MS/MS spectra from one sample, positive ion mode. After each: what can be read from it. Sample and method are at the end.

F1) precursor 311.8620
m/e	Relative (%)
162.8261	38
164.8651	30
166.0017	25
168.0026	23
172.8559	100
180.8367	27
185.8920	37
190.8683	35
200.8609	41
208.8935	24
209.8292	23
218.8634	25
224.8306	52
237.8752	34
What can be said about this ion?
Likely inorganic or metal-containing ion. Confidence 0.65. Elutes at 872 s.

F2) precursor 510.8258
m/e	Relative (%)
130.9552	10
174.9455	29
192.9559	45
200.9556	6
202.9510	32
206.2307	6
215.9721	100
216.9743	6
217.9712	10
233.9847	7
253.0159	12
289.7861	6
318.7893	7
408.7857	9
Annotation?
Likely inorganic or metal-containing ion. Confidence 0.65. Elutes at 897 s.

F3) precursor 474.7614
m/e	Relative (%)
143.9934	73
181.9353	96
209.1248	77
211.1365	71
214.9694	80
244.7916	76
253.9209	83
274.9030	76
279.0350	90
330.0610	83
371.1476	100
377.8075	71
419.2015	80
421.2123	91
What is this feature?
Likely inorganic or metal-containing ion. Confidence 0.65. Elutes at 217 s.

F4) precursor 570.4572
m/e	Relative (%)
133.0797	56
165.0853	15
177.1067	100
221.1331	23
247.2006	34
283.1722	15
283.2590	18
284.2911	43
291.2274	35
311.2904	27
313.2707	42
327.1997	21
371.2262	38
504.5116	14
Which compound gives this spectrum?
Ion formula probably C29H64NO9+. This scan alone may not settle the call. Some main peaks are unassigned, so the spectrum may be mixed. Elutes at 647 s.

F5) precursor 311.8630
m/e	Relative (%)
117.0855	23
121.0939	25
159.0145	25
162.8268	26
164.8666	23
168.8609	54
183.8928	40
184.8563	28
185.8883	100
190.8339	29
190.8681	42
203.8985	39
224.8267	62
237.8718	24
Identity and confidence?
Likely inorganic or metal-containing ion. Confidence 0.65. Elutes at 866 s.

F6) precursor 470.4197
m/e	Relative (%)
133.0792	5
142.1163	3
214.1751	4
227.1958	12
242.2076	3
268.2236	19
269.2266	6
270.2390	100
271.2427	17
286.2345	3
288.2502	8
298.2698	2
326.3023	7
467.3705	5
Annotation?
Ion formula C28H56NO4+; adduct and structure open. This scan alone may not settle the call. Some main peaks are unassigned, so the spectrum may be mixed. Elutes at 794 s.

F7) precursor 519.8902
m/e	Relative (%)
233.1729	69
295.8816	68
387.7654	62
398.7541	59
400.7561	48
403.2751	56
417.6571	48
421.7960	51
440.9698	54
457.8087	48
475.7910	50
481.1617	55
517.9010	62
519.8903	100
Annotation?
Likely inorganic or metal-containing ion. Confidence 0.65. Elutes at 877 s.

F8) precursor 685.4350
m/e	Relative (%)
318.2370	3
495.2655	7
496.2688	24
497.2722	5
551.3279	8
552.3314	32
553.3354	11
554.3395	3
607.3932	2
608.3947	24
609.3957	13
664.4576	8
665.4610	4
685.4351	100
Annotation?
C42H63NaO4P+; most likely C42H63O4P as [M+Na]+. No structure assigned. Elutes at 711 s.

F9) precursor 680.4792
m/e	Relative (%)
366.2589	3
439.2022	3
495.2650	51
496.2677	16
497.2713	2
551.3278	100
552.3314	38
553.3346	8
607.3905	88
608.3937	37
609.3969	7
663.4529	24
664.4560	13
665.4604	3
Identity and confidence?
[M+NH4]+ of C42H63O4P, probably Tris(2,4-di-tert-butylphenyl)phosphate, CC(C)(C)c1ccc(OP(=O)(Oc2ccc(C(C)(C)C)cc2C(C)(C)C)Oc2ccc(C(C)(C)C)cc2C(C)(C)C)c(C(C)(C)C)c1. Confidence 0.80. Elutes at 716 s.
Ranked candidates for C42H63O4P [M+NH4]+: Tris(2,4-di-tert-butylphenyl)phosphate, CC(C)(C)c1ccc(OP(=O)(Oc2ccc(C(C)(C)C)cc2C(C)(C)C)Oc2ccc(C(C)(C)C)cc2C(C)(C)C)c(C(C)(C)C)c1 (80%); something else (20%)
Peak assignments: 495.2650 = C30H40O4P+; 551.3278 = C34H48O4P+; 607.3905 = C38H56O4P+; 663.4529 = C42H64O4P+

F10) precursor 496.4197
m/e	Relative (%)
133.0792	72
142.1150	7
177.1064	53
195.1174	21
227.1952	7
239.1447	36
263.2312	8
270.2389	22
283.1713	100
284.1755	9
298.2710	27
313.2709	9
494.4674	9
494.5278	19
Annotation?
C26H58NO7+; most likely C26H54O7 as [M+NH4]+. No structure assigned. Some main peaks are unassigned, so the spectrum may be mixed. Elutes at 676 s.

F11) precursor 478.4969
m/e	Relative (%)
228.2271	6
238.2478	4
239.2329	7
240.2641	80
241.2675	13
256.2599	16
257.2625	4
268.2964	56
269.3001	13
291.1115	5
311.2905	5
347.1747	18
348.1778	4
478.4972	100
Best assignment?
Ion formula probably C32H64NO+. Some main peaks are unassigned, so the spectrum may be mixed. Elutes at 760 s.

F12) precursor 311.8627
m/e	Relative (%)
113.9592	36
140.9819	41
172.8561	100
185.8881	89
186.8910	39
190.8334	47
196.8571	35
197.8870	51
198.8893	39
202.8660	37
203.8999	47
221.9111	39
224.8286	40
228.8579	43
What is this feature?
Likely inorganic or metal-containing ion. Confidence 0.65. Elutes at 869 s.

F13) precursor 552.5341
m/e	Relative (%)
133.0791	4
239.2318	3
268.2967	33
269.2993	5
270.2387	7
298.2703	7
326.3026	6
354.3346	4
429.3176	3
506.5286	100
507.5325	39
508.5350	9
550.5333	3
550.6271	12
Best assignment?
C35H70NO3+; most likely C35H69NO3 as [M+H]+. No structure assigned. Confidence 0.77. Elutes at 778 s.
Peak assignments: 506.5286 = C34H68NO+

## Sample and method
Organism: Aspergillus oryzae
Acquired on: impact II
Sample: medium: EG:JM; strain: RIB40
Dataset: Aspergillus oryzae RIB40 in different media
